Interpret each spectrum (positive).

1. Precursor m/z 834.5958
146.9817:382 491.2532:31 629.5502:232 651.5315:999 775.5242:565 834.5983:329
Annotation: Mass differences fit C3H9N to 775.5242. Main product ions: 775.5242 C43H77NaO8P+, 146.9817 C2H5NaO4P+. Tentative composition C46H86NNaO8P+. Class: Glycerophospholipids. Estimated probability 0.59. tR 21.2 min.

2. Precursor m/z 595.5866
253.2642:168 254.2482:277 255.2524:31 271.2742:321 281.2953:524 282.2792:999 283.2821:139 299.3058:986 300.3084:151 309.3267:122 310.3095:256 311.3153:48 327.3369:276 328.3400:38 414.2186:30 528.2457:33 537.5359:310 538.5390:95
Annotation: Candidate ion formulas, none certain: C36H75N4O2+ (score 0.22, explains 72%). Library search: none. tR 21.2 min.

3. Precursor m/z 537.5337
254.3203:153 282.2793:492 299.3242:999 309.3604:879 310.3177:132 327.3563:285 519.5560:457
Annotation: The ion is C34H69N2O2+. This scan alone may not settle the call. Much of the strong signal is not assigned to this ion. tR 21.2 min.

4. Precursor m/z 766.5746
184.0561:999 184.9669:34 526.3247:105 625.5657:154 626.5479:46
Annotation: Tentative composition C44H81NO7P+. tR 19.4 min.

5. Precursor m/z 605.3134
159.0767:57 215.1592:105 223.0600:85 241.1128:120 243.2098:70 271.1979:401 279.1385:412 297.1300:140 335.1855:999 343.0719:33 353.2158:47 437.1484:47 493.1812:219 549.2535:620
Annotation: Mass differences fit C4H8 to 549.2535. The ion is C33H51O6P2+. This scan alone may not settle the call. tR 20.2 min.

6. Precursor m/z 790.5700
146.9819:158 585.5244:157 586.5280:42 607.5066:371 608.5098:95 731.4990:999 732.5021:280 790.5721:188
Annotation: Mass differences fit C3H9N to 731.4990. Fragments: 731.4990 C41H73NaO7P+, 585.5244 C39H69O3+, 146.9819 C2H5NaO4P+. Likely formula C44H82NO7P ([M+Na]+, ion C44H82NNaO7P+). Class: Glycerophospholipids. Estimated probability 0.77. tR 19.8 min.

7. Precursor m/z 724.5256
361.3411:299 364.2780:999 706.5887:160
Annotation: Tentative composition C41H75NO7P+. This scan alone may not settle the call. tR 20.1 min.

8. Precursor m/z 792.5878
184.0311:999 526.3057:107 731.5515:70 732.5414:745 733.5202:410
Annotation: Tentatively the lipid PC 38:4 (C46H84NO8P, [M+H-H2O]+). tR 19.7 min.

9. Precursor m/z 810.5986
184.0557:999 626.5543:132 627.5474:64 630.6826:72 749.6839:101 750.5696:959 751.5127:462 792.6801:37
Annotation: Tentative composition C46H85NO8P+. This scan alone may not settle the call. Much of the strong signal is not assigned to this ion. tR 20.8 min.

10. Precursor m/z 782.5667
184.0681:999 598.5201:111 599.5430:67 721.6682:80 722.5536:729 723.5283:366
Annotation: Tentative composition C44H81NO8P+. tR 18.9 min.

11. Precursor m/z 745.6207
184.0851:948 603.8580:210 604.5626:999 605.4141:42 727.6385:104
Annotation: Tentative composition C42H86N2O6P+. This scan alone may not settle the call. tR 21.1 min.

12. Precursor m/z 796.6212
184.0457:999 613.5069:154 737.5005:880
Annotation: Tentative composition C46H87NO7P+. This scan alone may not settle the call. tR 21.2 min.

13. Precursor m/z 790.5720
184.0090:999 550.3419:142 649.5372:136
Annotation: Tentative composition C46H81NO7P+. This scan alone may not settle the call. tR 19.0 min.

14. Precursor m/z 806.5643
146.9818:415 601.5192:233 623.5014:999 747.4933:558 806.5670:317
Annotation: Mass differences fit C3H9N to 747.4933. Fragment formulas: 747.4933 C41H73NaO8P+, 146.9818 C2H5NaO4P+. Probably PC 36:3, C44H82NO8P, as [M+Na]+. Estimated probability 0.83. tR 19.3 min.

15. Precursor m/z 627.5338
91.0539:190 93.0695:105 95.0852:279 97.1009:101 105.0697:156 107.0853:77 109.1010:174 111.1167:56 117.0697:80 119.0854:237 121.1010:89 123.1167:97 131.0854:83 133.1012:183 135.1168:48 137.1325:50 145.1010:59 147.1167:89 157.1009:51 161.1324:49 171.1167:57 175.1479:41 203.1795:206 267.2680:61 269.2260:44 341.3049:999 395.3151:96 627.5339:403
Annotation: Tentative composition C41H71O4+. tR 20.9 min.

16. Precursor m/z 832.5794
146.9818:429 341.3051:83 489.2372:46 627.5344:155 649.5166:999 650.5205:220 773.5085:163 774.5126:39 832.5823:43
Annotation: Mass differences fit C3H9N to 773.5085. Fragments: 773.5085 C43H75NaO8P+, 146.9818 C2H5NaO4P+. Tentatively the lipid PC 38:4 (C46H84NO8P, [M+Na]+). Estimated probability 0.50. tR 20.6 min.

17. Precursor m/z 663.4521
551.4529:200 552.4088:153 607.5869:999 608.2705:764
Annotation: The ion is C42H64O4P+. This scan alone may not settle the call. Much of the strong signal is not assigned to this ion. tR 20.9 min.

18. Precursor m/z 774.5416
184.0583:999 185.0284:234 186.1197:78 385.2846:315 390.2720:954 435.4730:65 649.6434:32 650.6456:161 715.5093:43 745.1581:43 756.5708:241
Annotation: Tentative composition C45H77NO7P+. This scan alone may not settle the call. tR 19.7 min.

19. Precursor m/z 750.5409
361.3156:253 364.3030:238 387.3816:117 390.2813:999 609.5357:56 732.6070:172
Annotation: Tentative composition C43H77NO7P+. This scan alone may not settle the call. tR 20.1 min.

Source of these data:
Organism: Homo sapiens
Run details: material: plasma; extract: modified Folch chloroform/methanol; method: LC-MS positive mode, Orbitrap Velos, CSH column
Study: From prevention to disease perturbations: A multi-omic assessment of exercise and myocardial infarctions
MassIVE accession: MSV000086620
